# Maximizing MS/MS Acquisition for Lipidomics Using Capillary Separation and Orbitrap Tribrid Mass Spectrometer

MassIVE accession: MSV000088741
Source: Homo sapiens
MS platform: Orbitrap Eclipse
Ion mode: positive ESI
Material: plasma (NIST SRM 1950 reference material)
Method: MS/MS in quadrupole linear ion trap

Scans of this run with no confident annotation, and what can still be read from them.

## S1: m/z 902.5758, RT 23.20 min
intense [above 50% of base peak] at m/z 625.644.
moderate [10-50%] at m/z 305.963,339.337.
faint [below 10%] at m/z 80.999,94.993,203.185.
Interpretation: Tentative composition C47H85NO13P+. This scan alone may not settle the call.

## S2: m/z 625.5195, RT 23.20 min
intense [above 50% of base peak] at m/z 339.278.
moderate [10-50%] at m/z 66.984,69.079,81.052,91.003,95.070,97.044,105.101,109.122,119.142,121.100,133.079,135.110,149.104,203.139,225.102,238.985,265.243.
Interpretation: The ion is C41H69O4+. This scan alone may not settle the call. Some main peaks are unassigned, so the spectrum may be mixed.

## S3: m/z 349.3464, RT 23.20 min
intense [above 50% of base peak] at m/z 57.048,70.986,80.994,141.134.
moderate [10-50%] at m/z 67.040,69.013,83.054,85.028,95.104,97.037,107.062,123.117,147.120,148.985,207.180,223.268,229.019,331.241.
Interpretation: The ion is C24H45O+. This scan alone may not settle the call.

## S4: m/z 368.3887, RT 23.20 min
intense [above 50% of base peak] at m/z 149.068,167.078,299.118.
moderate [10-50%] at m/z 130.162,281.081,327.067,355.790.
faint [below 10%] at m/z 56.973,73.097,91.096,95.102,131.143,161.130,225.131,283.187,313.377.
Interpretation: Tentative composition C24H50NO+. Some main peaks are unassigned, so the spectrum may be mixed.

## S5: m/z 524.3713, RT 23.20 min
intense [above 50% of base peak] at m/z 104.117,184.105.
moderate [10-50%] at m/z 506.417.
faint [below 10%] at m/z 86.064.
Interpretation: The ion is C26H55NO7P+. This scan alone may not settle the call. Some main peaks are unassigned, so the spectrum may be mixed.

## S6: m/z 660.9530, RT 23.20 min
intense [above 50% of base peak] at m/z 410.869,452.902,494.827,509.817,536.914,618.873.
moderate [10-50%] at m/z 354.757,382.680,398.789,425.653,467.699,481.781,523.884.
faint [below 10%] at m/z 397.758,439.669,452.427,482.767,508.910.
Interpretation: Reads as inorganic or metal-containing ion.

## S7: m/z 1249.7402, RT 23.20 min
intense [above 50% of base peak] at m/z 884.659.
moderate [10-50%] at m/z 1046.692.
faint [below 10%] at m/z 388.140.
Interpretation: Tentatively CCCCCCCCCCCCCC=CC(O)C(COC1OC(CO)C(OC2OC(CO)C(OC3OC(CO)C(O)C(O)C3NC(C)=O)C(OC3OC(CO)C(O)C(O)C3O)C2O)C(O)C1O)NC(=O)CCCCCCCCCCCCCCC or a related isomer (C60H110N2O23, [M+Na]+). This scan alone may not settle the call.
Peaks:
- 884.659 = C51H91NNaO9+

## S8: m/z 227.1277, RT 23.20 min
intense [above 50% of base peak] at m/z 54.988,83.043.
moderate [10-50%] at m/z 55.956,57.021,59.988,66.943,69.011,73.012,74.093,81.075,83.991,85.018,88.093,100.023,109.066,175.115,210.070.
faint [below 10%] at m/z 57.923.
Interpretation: The ion is C12H19O4+. This scan alone may not settle the call. Some main peaks are unassigned, so the spectrum may be mixed.

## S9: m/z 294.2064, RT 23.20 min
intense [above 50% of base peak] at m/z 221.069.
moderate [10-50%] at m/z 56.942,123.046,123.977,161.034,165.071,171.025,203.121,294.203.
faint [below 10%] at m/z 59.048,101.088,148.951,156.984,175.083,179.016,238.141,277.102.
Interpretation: Tentative composition C17H28NO3+. Some main peaks are unassigned, so the spectrum may be mixed.

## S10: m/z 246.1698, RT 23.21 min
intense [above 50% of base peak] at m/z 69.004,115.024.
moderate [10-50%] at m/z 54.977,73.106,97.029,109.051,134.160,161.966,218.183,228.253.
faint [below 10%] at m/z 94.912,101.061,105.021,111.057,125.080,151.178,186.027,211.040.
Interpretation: Tentative composition C12H24NO4+. Some main peaks are unassigned, so the spectrum may be mixed.

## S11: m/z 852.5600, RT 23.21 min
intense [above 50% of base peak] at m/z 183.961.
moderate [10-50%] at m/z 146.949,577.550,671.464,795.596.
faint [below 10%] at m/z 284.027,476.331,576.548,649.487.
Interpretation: Tentative composition C43H83NO13P+. This scan alone may not settle the call. Some main peaks are unassigned, so the spectrum may be mixed.

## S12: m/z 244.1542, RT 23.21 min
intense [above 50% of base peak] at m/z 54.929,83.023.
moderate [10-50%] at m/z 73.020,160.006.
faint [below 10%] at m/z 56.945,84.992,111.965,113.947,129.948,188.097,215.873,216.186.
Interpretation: Tentative composition C12H22NO4+. Some main peaks are unassigned, so the spectrum may be mixed.

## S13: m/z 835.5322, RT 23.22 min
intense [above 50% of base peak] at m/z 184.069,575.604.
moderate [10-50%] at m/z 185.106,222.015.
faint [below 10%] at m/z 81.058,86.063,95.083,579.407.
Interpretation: Tentative composition C48H76NaO10+.

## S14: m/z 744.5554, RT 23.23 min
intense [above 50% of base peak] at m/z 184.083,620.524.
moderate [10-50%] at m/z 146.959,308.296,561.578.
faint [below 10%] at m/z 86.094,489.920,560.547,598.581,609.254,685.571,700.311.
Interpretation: Tentative composition C41H79NO8P+. This scan alone may not settle the call.

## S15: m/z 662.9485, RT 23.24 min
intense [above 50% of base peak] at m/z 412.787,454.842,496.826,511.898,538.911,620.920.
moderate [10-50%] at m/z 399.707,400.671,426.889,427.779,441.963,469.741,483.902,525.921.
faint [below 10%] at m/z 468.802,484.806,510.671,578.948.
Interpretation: Reads as inorganic or metal-containing ion.
